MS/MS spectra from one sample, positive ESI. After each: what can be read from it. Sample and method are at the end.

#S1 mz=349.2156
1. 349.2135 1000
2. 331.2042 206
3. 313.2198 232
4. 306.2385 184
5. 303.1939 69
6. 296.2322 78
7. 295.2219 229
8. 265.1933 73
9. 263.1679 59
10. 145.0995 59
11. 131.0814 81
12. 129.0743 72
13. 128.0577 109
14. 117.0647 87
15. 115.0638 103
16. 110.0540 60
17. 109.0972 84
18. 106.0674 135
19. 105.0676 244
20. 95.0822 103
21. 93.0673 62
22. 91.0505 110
Ion formula probably C24H29O2+. Possibly formed in the source. It comes off at 1146 s.

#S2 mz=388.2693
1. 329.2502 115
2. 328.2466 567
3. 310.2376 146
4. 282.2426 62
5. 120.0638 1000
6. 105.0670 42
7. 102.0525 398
Ion C20H38NO6+, likely [M+H]+ of C20H37NO6; structure open. (p = 0.84). It comes off at 1160 s.
Annotated peaks: m/z 328.2466 C18H34NO4+ (loss of C2H4O2) | m/z 310.2376 C18H32NO3+ (loss of C2H6O3) | m/z 282.2426 C17H32NO2+ | m/z 120.0638 C4H10NO3+

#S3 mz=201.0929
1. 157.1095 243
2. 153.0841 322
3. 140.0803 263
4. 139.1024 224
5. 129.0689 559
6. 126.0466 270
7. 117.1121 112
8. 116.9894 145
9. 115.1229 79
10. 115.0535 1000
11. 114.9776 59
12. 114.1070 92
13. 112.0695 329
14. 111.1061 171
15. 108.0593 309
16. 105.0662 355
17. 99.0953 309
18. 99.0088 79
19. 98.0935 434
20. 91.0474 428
By mass alone: 117.1121 C4H13N4+. It comes off at 1149 s.

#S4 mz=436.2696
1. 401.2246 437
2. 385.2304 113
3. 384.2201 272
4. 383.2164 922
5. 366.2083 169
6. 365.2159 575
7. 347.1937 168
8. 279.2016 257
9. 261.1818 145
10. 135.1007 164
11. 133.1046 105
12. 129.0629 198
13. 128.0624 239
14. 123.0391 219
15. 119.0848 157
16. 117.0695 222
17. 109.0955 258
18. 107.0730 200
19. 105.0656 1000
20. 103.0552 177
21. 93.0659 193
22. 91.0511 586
Ion formula probably C24H38NO6+. It comes off at 1172 s.

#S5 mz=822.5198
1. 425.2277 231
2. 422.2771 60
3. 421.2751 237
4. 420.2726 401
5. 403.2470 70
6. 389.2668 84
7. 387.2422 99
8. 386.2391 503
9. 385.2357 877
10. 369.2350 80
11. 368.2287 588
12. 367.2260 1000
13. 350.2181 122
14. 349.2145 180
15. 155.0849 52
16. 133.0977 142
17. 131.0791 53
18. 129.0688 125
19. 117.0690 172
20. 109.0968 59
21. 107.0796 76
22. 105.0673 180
Ion formula probably C48H72NO10+. Another ion of the same compound would help confirm this. (p = 0.90). It comes off at 1148 s.
Annotated peaks: m/z 420.2726 C24H38NO5+ | m/z 403.2470 C24H35O5+ | m/z 389.2668 C24H37O4+ | m/z 386.2391 C16H36NO9+ | m/z 385.2357 C24H33O4+ | m/z 368.2287 C16H34NO8+ | m/z 367.2260 C24H31O3+ | m/z 350.2181 C16H32NO7+ | m/z 349.2145 C24H29O2+ | m/z 155.0849 C12H11+ | m/z 129.0688 C10H9+ | m/z 117.0690 C9H9+

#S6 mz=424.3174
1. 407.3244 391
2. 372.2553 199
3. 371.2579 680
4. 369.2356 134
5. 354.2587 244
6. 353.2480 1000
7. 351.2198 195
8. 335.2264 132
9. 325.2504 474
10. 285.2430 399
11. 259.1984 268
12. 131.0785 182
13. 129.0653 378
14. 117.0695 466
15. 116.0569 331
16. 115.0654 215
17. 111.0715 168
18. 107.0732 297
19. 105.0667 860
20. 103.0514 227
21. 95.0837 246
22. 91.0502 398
Tentative formulas, best first: C23H42N3O4+ (score 0.12, explains 76%). It comes off at 1155 s.

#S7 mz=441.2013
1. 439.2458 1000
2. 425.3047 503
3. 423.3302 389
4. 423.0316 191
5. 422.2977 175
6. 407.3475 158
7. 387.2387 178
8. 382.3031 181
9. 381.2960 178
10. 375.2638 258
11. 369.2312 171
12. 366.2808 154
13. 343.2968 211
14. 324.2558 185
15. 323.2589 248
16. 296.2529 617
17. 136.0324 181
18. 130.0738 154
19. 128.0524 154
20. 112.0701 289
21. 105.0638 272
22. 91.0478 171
By mass alone: 105.0638 C3H9N2O2+. It comes off at 1142 s.

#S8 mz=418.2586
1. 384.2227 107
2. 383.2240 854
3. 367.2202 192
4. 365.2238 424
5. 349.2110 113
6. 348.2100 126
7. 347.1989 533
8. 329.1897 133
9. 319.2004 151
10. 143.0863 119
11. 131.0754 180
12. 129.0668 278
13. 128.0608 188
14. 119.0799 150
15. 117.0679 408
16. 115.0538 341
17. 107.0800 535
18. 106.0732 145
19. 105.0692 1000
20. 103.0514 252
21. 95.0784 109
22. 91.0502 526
Ion formula probably C24H36NO5+. Another ion of the same compound would help confirm this. (p = 0.78). It comes off at 1170 s.
Annotated peaks: m/z 383.2240 C24H31O4+ (loss of H2O + NH3) | m/z 347.1989 C24H27O2+ (loss of H9NO3) | m/z 329.1897 C24H25O+ (loss of H11NO4) | m/z 319.2004 C23H27O+ (loss of CH9NO4) | m/z 143.0863 C11H11+ | m/z 117.0679 C9H9+ | m/z 115.0538 C9H7+ | m/z 105.0692 C8H9+

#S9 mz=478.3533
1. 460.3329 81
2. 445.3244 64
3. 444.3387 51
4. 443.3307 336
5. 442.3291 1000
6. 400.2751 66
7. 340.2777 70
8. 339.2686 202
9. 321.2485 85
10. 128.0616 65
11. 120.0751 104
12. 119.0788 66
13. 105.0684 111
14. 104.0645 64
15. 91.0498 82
Ion C28H48NO5+, likely [M+H]+ of C28H47NO5; structure open. (p = 0.85). It comes off at 1143 s.
Annotated peaks: m/z 442.3291 C28H44NO3+ (loss of 2 H2O) | m/z 105.0684 C8H9+

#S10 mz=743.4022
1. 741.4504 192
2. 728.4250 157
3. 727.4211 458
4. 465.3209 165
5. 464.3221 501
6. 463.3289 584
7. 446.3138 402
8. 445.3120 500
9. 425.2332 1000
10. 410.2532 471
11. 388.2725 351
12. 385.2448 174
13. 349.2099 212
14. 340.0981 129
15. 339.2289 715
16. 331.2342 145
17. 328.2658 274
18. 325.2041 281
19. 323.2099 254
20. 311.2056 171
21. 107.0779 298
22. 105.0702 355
Not annotated. It comes off at 1158 s.

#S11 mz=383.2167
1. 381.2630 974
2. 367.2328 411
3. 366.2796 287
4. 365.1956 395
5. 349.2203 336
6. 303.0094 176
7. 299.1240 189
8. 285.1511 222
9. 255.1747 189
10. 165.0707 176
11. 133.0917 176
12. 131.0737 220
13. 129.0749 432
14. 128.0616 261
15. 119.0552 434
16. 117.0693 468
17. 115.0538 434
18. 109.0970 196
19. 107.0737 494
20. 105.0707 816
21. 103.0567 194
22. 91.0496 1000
No confident match or formula. It comes off at 1137 s.

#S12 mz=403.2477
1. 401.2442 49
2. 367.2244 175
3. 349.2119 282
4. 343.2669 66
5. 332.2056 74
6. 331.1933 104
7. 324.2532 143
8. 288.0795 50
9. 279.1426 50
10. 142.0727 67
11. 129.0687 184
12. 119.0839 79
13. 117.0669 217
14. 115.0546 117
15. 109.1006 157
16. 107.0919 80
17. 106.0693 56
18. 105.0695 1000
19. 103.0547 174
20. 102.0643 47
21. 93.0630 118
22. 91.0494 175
Ion formula probably C24H35O5+. (p = 0.70). It comes off at 1152 s.
Structure candidates for C24H34O5 [M+H]+, most likely first: 12alpha-hydroxybufalin, CC12CCC(O)CC1CCC1C2CC(O)C2(C)C(c3ccc(=O)oc3)CCC12O (20%) | 7beta-Hydroxybufalin, CC12CCC(O)CC1CC(O)C1C2CCC2(C)C(c3ccc(=O)oc3)CCC12O (12%) | Bufogenin B, CC12CCC(O)CC1CCC1C2CCC2(C)C(c3ccc(=O)oc3)C(O)CC12O (9%) | none of these (59%)
Annotated peaks: m/z 367.2244 C24H31O3+ (loss of 2 H2O) | m/z 349.2119 C24H29O2+ (loss of 3 H2O) | m/z 129.0687 C10H9+ | m/z 119.0839 C9H11+ | m/z 115.0546 C9H7+ | m/z 109.1006 C8H13+ | m/z 105.0695 C8H9+ | m/z 103.0547 C8H7+

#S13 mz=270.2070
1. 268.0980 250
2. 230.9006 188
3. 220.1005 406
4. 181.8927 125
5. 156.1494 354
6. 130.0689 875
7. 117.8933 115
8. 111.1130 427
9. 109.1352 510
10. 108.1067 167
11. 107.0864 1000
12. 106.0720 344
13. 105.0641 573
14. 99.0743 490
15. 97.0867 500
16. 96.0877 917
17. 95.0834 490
By mass alone: 107.0864 C8H11+. It comes off at 1143 s.

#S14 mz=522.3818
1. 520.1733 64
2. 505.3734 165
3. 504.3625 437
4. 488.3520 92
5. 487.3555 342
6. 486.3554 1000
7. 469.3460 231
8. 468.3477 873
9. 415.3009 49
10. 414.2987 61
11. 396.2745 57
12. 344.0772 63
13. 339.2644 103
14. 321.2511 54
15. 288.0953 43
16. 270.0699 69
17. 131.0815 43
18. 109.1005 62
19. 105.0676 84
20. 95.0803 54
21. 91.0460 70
Ion formula probably C30H52NO6+. (p = 0.60). It comes off at 1140 s.
Annotated peaks: m/z 504.3625 C30H50NO5+ (loss of H2O) | m/z 486.3554 C30H48NO4+ (loss of 2 H2O) | m/z 469.3460 C27H49O6+ (loss of C3H3N) | m/z 468.3477 C30H46NO3+ (loss of 3 H2O) | m/z 415.3009 C23H43O6+ | m/z 396.2745 C22H38NO5+ | m/z 109.1005 C8H13+ | m/z 105.0676 C8H9+

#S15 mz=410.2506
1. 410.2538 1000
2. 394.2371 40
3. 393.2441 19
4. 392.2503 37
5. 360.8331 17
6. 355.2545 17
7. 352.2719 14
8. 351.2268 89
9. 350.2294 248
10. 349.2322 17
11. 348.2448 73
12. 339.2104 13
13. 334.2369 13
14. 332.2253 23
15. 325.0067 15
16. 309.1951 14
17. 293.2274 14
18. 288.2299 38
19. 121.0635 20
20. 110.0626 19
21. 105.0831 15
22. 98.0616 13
Ion C20H37NNaO6+, likely [M+Na]+ of C20H37NO6; structure open. Another ion of the same compound would help confirm this. (p = 0.78). It comes off at 1161 s.
Annotated peaks: m/z 410.2538 C20H37NNaO6+ precursor | m/z 350.2294 C18H33NNaO4+ (loss of C2H4O2) | m/z 349.2322 C19H34NaO4+ (loss of CH3NO2) | m/z 339.2104 C17H32NaO5+ (loss of C3H5NO) | m/z 293.2274 C15H33O5+

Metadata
Species: Bacillus velezensis
Instrument: micrOTOF-Q II
Material: bacterial culture extract
Method: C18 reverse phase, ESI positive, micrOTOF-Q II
Insecticidal activity class: C
Extract: ethyl acetate
Medium: A1 liquid medium
Title: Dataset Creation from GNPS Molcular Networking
